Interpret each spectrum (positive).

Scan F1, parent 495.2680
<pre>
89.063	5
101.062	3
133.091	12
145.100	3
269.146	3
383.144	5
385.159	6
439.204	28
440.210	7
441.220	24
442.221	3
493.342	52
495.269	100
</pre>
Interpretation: Ion formula probably C30H40O4P+. A better scan would help confirm this. RT = 8.1 min

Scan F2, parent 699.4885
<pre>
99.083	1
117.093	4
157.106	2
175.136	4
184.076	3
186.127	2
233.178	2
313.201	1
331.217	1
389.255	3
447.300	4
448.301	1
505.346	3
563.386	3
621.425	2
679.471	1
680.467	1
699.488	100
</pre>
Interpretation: Fragments with one fitting formula: 99.083 C6H11O+. No confident formula. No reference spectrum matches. RT = 9.0 min

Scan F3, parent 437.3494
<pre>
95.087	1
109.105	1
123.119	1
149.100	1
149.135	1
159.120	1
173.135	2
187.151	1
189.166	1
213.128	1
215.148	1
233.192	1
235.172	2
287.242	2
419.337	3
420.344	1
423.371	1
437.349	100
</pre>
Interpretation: Mass differences fit H2O to 419.337. Fragments with one fitting formula: 95.087 C7H11+. No confident formula. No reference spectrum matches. RT = 8.9 min

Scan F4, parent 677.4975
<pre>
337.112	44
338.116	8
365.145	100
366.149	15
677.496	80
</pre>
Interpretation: Ion formula probably C38H70NaO8+. This ion alone may not settle the call. Some main peaks are unassigned, so the spectrum may be mixed. RT = 8.1 min

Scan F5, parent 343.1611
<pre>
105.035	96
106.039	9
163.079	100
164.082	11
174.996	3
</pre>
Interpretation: Candidate ion formulas, none certain: C18H23N4OS+ (score 0.09, explains 100%). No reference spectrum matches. RT = 8.4 min

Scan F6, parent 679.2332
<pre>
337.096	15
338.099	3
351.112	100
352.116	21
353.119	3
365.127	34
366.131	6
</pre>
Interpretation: Candidate ion formulas, none certain: C43H35O8+ (score 0.15, explains 94%). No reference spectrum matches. RT = 6.4 min

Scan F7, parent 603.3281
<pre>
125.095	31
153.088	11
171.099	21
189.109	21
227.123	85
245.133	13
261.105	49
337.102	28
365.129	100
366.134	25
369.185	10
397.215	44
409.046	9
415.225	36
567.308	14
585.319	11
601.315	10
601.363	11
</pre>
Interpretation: Ion formula probably C30H49O12+. What was isolated is the M+2 isotope of that ion. RT = 5.9 min

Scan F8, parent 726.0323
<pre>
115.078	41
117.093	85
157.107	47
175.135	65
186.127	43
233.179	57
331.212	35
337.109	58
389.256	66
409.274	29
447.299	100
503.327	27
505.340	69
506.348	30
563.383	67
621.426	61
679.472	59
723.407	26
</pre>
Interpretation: Fragments with one fitting formula: 115.078 C6H11O2+. No confident formula. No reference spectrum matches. RT = 9.3 min

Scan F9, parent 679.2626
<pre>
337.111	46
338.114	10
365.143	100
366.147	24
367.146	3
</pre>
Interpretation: Candidate ion formulas, none certain: C33H43O15+ (score 0.24, explains 96%). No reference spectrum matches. RT = 8.9 min

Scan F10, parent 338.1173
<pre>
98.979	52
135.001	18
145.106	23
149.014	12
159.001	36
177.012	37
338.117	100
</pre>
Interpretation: Candidate ion formulas, none certain: C15H20N3O4S+ (score 0.65, explains 100%). The first would be C15H19N3O4S as [M+H]+. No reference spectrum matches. RT = 7.8 min

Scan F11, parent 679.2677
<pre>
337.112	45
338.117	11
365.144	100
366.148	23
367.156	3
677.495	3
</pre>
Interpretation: Candidate ion formulas, none certain: C33H43O15+ (score 0.09, explains 92%). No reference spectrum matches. RT = 8.2 min

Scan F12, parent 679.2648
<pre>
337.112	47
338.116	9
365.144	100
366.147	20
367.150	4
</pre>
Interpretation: Candidate ion formulas, none certain: C33H43O15+ (score 0.26, explains 92%). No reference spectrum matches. RT = 8.3 min

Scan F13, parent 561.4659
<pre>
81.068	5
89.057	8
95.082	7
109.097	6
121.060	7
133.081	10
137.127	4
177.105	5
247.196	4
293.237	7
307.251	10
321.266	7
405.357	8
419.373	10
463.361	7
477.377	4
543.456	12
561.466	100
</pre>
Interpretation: Mass differences fit H2O to 543.456. No confident formula. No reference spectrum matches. RT = 6.9 min

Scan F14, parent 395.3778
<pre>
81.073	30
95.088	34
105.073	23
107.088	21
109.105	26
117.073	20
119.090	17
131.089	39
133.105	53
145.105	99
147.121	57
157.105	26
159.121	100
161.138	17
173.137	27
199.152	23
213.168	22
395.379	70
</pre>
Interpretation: No confident formula. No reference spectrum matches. RT = 7.8 min

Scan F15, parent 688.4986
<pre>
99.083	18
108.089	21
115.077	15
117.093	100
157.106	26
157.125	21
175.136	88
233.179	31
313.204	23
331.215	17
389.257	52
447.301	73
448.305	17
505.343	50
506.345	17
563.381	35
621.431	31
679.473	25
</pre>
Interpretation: Ion formula probably C37H70NO10+. This ion alone may not settle the call. (p = 0.74). RT = 9.0 min.
Fragment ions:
- m/z 563.381 C29H55O10+
- m/z 505.343 C26H49O9+
- m/z 447.301 C23H43O8+
- m/z 389.257 C20H37O7+
- m/z 331.215 C17H31O6+
- m/z 157.125 C9H17O2+
- m/z 117.093 C6H13O2+
- m/z 115.077 C6H11O2+

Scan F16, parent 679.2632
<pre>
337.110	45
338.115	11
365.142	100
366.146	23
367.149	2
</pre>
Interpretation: Candidate ion formulas, none certain: C33H43O15+ (score 0.22, explains 89%). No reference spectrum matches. RT = 8.9 min

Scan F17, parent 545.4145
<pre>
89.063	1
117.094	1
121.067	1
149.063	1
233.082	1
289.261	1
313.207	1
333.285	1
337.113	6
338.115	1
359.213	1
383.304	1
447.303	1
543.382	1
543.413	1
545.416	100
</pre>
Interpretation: Ion formula probably C32H58NaO5+. This ion alone may not settle the call. RT = 8.0 min

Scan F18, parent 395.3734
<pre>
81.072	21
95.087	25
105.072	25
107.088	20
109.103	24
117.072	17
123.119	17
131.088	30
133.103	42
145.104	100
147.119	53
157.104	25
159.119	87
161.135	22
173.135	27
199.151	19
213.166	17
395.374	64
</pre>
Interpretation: Fragments with one fitting formula: 123.119 C9H15+, 109.103 C8H13+, 107.088 C8H11+, 95.087 C7H11+, 81.072 C6H9+. No confident formula. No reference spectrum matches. RT = 9.3 min

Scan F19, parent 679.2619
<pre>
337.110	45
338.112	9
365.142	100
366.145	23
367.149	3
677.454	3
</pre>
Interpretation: Candidate ion formulas, none certain: C33H43O15+ (score 0.44, explains 88%). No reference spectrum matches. RT = 9.1 min

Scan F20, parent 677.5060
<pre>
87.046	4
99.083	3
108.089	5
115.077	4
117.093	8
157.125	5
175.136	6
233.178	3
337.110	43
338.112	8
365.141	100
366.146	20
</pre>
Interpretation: Ion formula probably C37H70N2NaO7+. A better scan would help confirm this. RT = 9.0 min

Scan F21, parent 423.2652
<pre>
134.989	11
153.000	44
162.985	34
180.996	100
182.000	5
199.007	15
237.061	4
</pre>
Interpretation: Candidate ion formulas, none certain: C23H39N2O3S+ (score 0.09, explains 91%). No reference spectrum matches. RT = 7.5 min

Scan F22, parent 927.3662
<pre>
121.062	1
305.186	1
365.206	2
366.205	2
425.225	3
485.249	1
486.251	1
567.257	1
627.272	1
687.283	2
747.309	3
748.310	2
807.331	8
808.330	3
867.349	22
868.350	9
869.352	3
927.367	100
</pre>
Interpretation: Mass differences fit C2H4O2 to 867.349, C6H12O6 to 747.309. No confident formula. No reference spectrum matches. RT = 5.9 min

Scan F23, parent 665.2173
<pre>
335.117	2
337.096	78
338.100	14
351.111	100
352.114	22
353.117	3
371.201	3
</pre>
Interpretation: Candidate ion formulas, none certain: C42H33O8+ (score 0.15, explains 97%). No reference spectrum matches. RT = 6.4 min

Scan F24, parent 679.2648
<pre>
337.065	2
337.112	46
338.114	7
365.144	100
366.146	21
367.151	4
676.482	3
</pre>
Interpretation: Candidate ion formulas, none certain: C33H43O15+ (score 0.23, explains 84%). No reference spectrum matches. RT = 8.3 min

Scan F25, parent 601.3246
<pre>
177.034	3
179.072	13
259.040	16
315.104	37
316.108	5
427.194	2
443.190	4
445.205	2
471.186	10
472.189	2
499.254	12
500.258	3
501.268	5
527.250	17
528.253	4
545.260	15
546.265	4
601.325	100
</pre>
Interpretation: Mass differences fit C4H8 to 545.260. Candidate ion formulas, none certain: C30H49O12+ (score 0.26, explains 94%). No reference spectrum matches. RT = 8.2 min

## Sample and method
Species: Homo sapiens
MS platform: maXis
Study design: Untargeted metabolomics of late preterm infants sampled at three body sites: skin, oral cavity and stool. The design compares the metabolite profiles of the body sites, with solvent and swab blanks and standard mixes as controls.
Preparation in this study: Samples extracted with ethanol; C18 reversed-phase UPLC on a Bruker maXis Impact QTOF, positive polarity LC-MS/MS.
Method: C18 RP-UPLC maXis Impact positive mode
Clinical group: healthy late preterm infant
Material: oral cavity swab
Tags: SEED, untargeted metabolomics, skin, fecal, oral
